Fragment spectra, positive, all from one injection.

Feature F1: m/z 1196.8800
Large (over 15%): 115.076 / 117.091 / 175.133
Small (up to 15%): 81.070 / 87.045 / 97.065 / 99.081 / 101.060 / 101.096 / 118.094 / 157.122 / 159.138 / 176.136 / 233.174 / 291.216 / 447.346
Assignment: Tentatively CC(O)COC(C)COC(C)COC(C)COC(C)COC(C)COC(C)COC(C)COC(C)COC(C)COC(C)COC(C)COC(C)COC(C)COC(C)COC(C)COC(C)COC(C)COC(C)COC(C)CO (C60H122O21, [M+NH4]+). Confidence 0.66. tR 5.8 min.
Structure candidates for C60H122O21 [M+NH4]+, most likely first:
  0.66 CC(O)COC(C)COC(C)COC(C)COC(C)COC(C)COC(C)COC(C)COC(C)COC(C)COC(C)COC(C)COC(C)COC(C)COC(C)COC(C)COC(C)COC(C)COC(C)COC(C)CO
  0.34 something else

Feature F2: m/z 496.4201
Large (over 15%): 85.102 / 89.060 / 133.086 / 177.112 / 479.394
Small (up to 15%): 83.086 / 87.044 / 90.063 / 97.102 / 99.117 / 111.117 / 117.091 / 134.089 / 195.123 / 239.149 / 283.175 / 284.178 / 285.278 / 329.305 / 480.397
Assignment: Tentatively 3,6,9,12,15,18-Hexaoxadotriacontan-1-ol, CCCCCCCCCCCCCCOCCOCCOCCOCCOCCOCCO or a related isomer (C26H54O7, [M+NH4]+). Confidence 0.59. tR 5.8 min.
Structure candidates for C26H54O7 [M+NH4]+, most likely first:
  0.59 3,6,9,12,15,18-Hexaoxadotriacontan-1-ol, CCCCCCCCCCCCCCOCCOCCOCCOCCOCCOCCO
  0.41 something else

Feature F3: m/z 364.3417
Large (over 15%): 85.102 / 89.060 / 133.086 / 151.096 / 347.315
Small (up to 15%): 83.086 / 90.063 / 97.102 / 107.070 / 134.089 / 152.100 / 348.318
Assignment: Fragments: 347.315 C20H43O4+, 151.096 C6H15O4+, 107.070 C4H11O3+, 85.102 C6H13+. Tentatively 2-[2-(2-tetradecoxyethoxy)ethoxy]ethanol, CCCCCCCCCCCCCCOCCOCCOCCO or a related isomer (C20H42O4, [M+NH4]+). Class: Organooxygen compounds. Confidence 0.61. tR 5.8 min.
Structure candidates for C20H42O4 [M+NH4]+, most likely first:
  0.61 2-[2-(2-tetradecoxyethoxy)ethoxy]ethanol, CCCCCCCCCCCCCCOCCOCCOCCO
  0.39 something else

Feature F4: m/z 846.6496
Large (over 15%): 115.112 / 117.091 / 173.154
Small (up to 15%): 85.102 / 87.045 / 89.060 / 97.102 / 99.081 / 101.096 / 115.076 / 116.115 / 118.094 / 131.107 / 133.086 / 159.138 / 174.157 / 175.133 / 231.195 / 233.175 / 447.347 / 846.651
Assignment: Assigned ions: 231.195 C13H27O3+, 173.154 C10H21O2+, 117.091 C6H13O2+, 115.112 C7H15O+, 101.096 C6H13O+, 89.060 C4H9O2+. C43H92NO14+; most likely C43H88O14 as [M+NH4]+. No structure assigned. Confidence 0.83. tR 5.8 min.
Structure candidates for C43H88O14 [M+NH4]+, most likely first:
  0.17 CCCCOCC(C)OCC(C)OCC(C)OCC(C)OCC(C)OCC(C)OCC(C)OCC(C)OCC(C)OCC(C)OCC(C)OCC(C)OCC(C)O (in silico)
  0.09 CCCCOC(C)COC(C)COC(C)COC(C)COC(C)COC(C)COC(C)COC(C)COC(C)COC(C)COC(C)COC(C)COC(C)CO
  0.74 something else

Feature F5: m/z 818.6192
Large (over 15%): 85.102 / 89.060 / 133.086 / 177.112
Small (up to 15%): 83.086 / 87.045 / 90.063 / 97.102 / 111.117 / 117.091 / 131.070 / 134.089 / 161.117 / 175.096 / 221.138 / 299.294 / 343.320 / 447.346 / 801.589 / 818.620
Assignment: Fragment formulas: 177.112 C8H17O4+, 89.060 C4H9O2+, 87.045 C4H7O2+, 85.102 C6H13+. Tentatively CCCCCCCCCCCCCCCOCCOCCOCCOCCOCCOCCOCCOCCOCCOCCOCCOCCOCCO or a related isomer (C41H84O14, [M+NH4]+). Confidence 0.50. tR 5.8 min.
Structure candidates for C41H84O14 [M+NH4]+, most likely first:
  0.50 CCCCCCCCCCCCCCCOCCOCCOCCOCCOCCOCCOCCOCCOCCOCCOCCOCCOCCO
  0.50 something else

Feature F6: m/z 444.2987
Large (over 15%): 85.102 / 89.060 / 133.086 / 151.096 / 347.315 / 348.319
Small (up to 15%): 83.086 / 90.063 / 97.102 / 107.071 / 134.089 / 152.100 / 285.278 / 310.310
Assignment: Likely 2-[2-(2-tetradecoxyethoxy)ethoxy]ethyl hydrogen sulfate, CCCCCCCCCCCCCCOCCOCCOCCOS(=O)(=O)O or a close isomer (C20H42O7S, [M+NH4]+). Confidence 0.72. tR 5.8 min.
Structure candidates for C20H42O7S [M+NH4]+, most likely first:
  0.72 2-[2-(2-tetradecoxyethoxy)ethoxy]ethyl hydrogen sulfate, CCCCCCCCCCCCCCOCCOCCOCCOS(=O)(=O)O
  0.28 something else

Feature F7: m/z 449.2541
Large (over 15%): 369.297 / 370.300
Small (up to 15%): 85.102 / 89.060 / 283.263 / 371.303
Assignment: Tentatively 2-[2-(2-tetradecoxyethoxy)ethoxy]ethyl hydrogen sulfate, CCCCCCCCCCCCCCOCCOCCOCCOS(=O)(=O)O or a related isomer (C20H42O7S, [M+Na]+). Class: Organic sulfuric acids and derivatives. Confidence 0.50. tR 5.8 min.
Structure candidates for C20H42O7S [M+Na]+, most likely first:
  0.50 2-[2-(2-tetradecoxyethoxy)ethoxy]ethyl hydrogen sulfate, CCCCCCCCCCCCCCOCCOCCOCCOS(=O)(=O)O
  0.50 something else

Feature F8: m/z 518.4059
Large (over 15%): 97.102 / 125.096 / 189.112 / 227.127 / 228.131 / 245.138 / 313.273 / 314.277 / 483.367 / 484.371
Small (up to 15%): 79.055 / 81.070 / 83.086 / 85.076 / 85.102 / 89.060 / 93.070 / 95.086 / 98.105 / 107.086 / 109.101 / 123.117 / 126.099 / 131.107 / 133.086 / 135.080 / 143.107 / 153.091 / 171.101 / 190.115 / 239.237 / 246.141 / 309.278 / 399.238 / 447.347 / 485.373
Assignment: Fragment formulas: 313.273 C19H37O3+, 227.127 C12H19O4+. Ion formula probably C28H56NO7+. tR 5.9 min.

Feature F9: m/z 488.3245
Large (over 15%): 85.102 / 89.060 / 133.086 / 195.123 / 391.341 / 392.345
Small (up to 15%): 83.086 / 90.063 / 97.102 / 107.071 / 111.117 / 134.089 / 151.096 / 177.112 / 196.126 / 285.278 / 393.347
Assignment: Likely CCCCCCCCCCCCCCOCCOCCOCCOCCOS(=O)(=O)O or a close isomer (C22H46O8S, [M+NH4]+). Class: Organic sulfuric acids and derivatives. Confidence 0.74. tR 5.9 min.
Structure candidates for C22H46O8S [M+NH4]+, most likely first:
  0.74 CCCCCCCCCCCCCCOCCOCCOCCOCCOS(=O)(=O)O
  0.26 something else

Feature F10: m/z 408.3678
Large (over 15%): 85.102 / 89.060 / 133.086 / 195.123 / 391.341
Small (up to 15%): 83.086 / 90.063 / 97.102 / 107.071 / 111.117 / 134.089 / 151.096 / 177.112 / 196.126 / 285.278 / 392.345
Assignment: Tentatively 2-[2-[2-(2-tetradecoxyethoxy)ethoxy]ethoxy]ethanol, CCCCCCCCCCCCCCOCCOCCOCCOCCO or a related isomer (C22H46O5, [M+NH4]+). Confidence 0.69. tR 5.9 min.
Structure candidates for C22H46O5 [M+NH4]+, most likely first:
  0.69 2-[2-[2-(2-tetradecoxyethoxy)ethoxy]ethoxy]ethanol, CCCCCCCCCCCCCCOCCOCCOCCOCCO
  0.31 something else

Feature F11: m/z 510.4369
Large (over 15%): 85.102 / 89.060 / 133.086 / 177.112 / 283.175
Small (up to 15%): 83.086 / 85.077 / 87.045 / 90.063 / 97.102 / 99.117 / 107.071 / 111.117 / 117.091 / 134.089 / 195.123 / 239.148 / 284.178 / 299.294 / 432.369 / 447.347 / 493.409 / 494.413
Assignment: Tentatively CCCCCCCCCCCCCCCOCCOCCOCCOCCOCCOCCO or a related isomer (C27H56O7, [M+NH4]+). Confidence 0.51. tR 5.9 min.
Structure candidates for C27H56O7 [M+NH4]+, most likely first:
  0.51 CCCCCCCCCCCCCCCOCCOCCOCCOCCOCCOCCO
  0.49 something else

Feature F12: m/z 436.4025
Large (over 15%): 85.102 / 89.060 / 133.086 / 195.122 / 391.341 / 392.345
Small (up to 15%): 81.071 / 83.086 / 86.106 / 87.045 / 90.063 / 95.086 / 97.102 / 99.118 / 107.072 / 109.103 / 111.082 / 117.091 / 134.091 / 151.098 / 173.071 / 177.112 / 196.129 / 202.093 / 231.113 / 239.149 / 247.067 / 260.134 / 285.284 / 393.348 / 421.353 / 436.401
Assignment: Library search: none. No confident formula. Fragments with one fitting formula: 89.060 C4H9O2+, 87.045 C4H7O2+, 85.102 C6H13+. Possible markers: 89.060 (polyethylene glycol unit). tR 5.9 min.

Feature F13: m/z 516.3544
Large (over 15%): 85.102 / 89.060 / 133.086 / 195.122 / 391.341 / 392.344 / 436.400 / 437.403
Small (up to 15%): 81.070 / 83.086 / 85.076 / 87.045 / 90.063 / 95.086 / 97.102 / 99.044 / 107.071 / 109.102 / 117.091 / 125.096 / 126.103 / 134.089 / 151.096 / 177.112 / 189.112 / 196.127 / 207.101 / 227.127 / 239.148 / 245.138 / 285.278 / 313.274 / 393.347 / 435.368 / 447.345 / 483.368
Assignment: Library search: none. No confident formula. Precursor loses SO3 to 436.400. Fragments with one fitting formula: 126.103 C6H12N3+, 97.102 C7H13+, 89.060 C4H9O2+, 85.102 C6H13+, 83.086 C6H11+. Possible markers: 89.060 (polyethylene glycol unit). tR 5.9 min.

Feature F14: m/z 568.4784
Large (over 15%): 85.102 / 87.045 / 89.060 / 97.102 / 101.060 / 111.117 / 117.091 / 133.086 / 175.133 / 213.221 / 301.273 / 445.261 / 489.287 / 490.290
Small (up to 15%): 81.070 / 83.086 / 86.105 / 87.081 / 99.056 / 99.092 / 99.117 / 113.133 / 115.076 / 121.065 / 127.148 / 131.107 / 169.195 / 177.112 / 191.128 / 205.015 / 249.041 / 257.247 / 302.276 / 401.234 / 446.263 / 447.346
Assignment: Tentatively CCCCCCCCCCCCCCCCOCCOCCOCCOCCOCCOCCOCCO or a related isomer (C30H62O8, [M+NH4]+). A better scan would help confirm this. Confidence 0.51. tR 5.9 min.
Structure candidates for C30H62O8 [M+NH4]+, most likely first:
  0.35 CCCCCCCCCCCCCCCCOCCOCCOCCOCCOCCOCCOCCO
  0.65 something else

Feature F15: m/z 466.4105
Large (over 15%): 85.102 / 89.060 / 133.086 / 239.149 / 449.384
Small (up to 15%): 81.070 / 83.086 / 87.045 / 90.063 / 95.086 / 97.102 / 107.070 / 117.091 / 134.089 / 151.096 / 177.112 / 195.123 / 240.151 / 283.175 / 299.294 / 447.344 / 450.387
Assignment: Tentatively CCCCCCCCCCCCCCCOCCOCCOCCOCCOCCO or a related isomer (C25H52O6, [M+NH4]+). Confidence 0.54. tR 5.9 min.
Structure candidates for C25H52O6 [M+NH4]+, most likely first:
  0.54 CCCCCCCCCCCCCCCOCCOCCOCCOCCOCCO
  0.46 something else

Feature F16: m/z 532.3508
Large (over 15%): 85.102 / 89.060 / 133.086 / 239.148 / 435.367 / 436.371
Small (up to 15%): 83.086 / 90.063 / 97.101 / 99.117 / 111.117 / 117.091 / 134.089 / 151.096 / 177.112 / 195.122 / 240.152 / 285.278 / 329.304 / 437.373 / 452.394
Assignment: Peaks explained: 435.367 C24H51O6+, 285.278 C18H37O2+, 239.148 C10H23O6+, 177.112 C8H17O4+, 89.060 C4H9O2+, 85.102 C6H13+. Tentatively CCCCCCCCCCCCCCOCCOCCOCCOCCOCCOS(=O)(=O)O or a related isomer (C24H50O9S, [M+NH4]+). Confidence 0.59. tR 5.9 min.
Structure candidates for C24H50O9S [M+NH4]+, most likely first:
  0.59 CCCCCCCCCCCCCCOCCOCCOCCOCCOCCOS(=O)(=O)O
  0.41 something else

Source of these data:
Source given for the study: drinking fountain
Instrument: Q Exactive
Preparation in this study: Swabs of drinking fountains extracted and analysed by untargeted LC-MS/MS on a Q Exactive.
Material: drinking fountain swab
Setting: public drinking fountain
Data set: Wide MS Course Human Habitat Group 5
Tags: Metabolomics, Meta-metabolimcs
